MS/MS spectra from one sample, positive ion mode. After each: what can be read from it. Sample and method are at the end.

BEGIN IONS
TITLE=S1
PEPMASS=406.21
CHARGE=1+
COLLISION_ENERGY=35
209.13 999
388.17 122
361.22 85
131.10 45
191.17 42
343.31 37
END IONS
Ion formula probably C18H32NO9+. The call may need more than this one scan. It comes off at 19.6 min.

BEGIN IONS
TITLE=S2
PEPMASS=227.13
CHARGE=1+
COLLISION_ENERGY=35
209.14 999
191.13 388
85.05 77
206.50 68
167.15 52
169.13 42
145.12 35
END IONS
Ion formula probably C12H19O4+. The call may need more than this one scan. It comes off at 20.1 min.

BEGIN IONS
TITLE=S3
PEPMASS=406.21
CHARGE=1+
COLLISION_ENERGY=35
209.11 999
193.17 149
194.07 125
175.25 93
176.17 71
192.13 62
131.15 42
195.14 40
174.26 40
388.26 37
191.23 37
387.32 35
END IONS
Ion formula probably C18H32NO9+. The call may need more than this one scan. It comes off at 20.8 min.

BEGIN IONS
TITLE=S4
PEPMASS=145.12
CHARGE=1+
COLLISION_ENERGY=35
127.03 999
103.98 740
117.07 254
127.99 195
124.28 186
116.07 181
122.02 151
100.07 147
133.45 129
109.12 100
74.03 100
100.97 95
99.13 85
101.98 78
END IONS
Ion formula probably C8H17O2+. The call may need more than this one scan. It comes off at 21.3 min.

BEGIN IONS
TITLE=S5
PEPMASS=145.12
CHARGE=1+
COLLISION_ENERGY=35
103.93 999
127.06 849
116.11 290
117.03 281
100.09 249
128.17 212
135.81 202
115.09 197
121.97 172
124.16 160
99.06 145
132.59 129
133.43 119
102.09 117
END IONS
Ion formula probably C8H17O2+. The call may need more than this one scan. It comes off at 21.6 min.

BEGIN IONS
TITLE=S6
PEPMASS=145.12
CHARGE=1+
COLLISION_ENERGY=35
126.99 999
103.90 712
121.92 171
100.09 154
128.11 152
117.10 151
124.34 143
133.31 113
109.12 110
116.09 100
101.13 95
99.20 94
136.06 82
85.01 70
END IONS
Ion formula probably C8H17O2+. The call may need more than this one scan. It comes off at 21.5 min.

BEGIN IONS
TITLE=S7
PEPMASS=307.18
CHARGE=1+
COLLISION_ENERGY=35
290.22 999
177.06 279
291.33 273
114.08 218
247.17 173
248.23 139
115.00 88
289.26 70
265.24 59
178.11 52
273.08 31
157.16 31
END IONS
Ion formula probably C15H23N4O3+. The call may need more than this one scan. It comes off at 18.8 min.

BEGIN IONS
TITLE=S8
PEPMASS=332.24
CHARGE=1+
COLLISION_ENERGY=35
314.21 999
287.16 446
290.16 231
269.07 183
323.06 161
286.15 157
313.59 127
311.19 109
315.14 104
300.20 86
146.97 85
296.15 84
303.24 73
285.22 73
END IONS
Ion formula probably C24H30N+. The call may need more than this one scan. It comes off at 21.1 min.

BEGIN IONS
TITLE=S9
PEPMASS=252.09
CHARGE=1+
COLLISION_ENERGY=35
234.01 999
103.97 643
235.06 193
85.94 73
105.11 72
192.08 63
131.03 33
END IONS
Ion formula probably C12H14NO5+. The call may need more than this one scan. It comes off at 22.1 min.

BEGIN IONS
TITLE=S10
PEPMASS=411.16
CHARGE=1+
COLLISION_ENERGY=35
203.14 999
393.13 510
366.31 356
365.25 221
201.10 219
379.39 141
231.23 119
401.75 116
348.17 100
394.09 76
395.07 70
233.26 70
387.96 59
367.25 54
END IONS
Ion formula probably C20H27O9+. The call may need more than this one scan. It comes off at 20.9 min.

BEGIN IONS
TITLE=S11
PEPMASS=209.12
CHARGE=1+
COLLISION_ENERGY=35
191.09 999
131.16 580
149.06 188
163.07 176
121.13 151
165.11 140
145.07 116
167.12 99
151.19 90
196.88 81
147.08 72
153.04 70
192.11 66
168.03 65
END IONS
Ion formula probably C12H17O3+. The call may need more than this one scan. It comes off at 20.8 min.

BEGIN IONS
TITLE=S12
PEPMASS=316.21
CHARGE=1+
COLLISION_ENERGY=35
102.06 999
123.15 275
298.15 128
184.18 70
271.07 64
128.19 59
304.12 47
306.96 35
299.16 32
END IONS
Ion formula probably C16H30NO5+. The call may need more than this one scan. It comes off at 19.5 min.

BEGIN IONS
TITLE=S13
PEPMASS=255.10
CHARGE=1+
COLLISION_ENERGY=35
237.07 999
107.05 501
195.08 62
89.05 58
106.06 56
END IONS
Ion formula probably C11H15N2O5+. The call may need more than this one scan. It comes off at 22.1 min.

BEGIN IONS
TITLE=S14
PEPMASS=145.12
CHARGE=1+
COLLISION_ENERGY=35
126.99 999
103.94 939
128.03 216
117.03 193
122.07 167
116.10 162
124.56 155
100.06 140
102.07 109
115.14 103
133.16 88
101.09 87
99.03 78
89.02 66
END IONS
Ion formula probably C8H17O2+. The call may need more than this one scan. It comes off at 21.6 min.

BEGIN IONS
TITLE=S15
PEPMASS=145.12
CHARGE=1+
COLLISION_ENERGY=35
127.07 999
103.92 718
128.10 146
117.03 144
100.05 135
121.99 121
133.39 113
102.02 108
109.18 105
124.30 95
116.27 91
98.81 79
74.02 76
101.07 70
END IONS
Ion formula probably C8H17O2+. The call may need more than this one scan. It comes off at 21.3 min.

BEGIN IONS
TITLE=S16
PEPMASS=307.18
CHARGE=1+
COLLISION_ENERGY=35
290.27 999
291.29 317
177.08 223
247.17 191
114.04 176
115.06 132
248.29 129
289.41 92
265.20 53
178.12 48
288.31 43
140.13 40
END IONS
Ion formula probably C15H23N4O3+. The call may need more than this one scan. It comes off at 19.9 min.

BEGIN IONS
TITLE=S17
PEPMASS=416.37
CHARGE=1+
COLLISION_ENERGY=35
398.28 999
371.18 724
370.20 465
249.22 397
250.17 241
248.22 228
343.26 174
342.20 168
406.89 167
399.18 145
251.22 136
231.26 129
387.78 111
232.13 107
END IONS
Ion formula probably C24H50NO4+. The call may need more than this one scan. It comes off at 18.7 min.

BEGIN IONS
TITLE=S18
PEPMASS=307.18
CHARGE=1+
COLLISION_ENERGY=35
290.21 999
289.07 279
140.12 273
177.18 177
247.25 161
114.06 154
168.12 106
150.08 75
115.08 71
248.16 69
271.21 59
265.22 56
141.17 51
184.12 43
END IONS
Ion formula probably C15H23N4O3+. The call may need more than this one scan. It comes off at 20.0 min.

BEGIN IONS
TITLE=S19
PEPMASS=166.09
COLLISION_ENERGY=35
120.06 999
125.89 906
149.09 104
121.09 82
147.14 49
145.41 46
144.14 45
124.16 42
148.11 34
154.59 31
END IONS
Ion formula probably C9H12NO2+. The call may need more than this one scan. It comes off at 18.6 min.

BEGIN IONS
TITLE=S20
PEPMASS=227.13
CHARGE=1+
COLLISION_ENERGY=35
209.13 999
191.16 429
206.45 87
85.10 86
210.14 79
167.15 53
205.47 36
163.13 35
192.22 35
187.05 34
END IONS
Ion formula probably C12H19O4+. The call may need more than this one scan. It comes off at 20.1 min.

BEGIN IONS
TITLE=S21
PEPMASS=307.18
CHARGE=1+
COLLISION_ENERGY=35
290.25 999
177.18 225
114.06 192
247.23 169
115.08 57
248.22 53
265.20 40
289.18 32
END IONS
Ion formula probably C15H23N4O3+. The call may need more than this one scan. It comes off at 18.7 min.

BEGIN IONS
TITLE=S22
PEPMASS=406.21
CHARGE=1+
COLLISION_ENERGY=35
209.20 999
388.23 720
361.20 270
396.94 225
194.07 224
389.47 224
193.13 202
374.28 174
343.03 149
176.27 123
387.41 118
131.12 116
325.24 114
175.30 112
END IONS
Ion formula probably C18H32NO9+. The call may need more than this one scan. It comes off at 20.9 min.

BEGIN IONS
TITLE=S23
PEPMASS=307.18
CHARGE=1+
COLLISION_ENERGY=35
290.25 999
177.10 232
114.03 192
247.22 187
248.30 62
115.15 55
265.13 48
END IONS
Ion formula probably C15H23N4O3+. The call may need more than this one scan. It comes off at 18.7 min.

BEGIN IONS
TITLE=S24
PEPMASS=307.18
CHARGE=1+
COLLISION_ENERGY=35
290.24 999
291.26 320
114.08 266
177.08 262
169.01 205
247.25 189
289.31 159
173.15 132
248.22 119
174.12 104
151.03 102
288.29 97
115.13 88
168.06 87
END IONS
Ion formula probably C15H23N4O3+. The call may need more than this one scan. It comes off at 18.8 min.

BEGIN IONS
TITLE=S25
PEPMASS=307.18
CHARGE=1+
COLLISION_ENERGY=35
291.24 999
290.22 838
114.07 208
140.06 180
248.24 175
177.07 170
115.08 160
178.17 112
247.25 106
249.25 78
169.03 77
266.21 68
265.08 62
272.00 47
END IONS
Ion formula probably C15H23N4O3+. The call may need more than this one scan. It comes off at 19.9 min.

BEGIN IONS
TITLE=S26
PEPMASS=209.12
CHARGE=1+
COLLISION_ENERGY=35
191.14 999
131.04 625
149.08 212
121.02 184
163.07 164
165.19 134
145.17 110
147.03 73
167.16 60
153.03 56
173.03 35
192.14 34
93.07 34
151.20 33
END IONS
Ion formula probably C12H17O3+. The call may need more than this one scan. It comes off at 20.8 min.

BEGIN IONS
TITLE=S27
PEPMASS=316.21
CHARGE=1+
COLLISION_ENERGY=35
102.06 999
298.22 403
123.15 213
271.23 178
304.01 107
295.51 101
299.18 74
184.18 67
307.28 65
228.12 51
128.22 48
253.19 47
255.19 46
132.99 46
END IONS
Ion formula probably C16H30NO5+. The call may need more than this one scan. It comes off at 19.5 min.

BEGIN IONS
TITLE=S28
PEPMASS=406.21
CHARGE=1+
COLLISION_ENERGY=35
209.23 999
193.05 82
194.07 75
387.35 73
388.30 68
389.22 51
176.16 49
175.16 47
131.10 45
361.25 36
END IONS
Ion formula probably C18H32NO9+. The call may need more than this one scan. It comes off at 20.8 min.

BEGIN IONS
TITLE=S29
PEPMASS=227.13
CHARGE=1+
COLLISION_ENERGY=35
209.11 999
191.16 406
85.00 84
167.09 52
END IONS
Ion formula probably C12H19O4+. The call may need more than this one scan. It comes off at 20.0 min.

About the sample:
Listed for the study as a whole: Medicago truncatula, blank sample
MS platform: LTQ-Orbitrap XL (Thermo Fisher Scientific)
Sample metadata: treatment: 13C-labeled; tissue: shoot; cultivar: Jemalong A17
Title: Medicago truncatula shoot metabolite analysis using stable isotopes
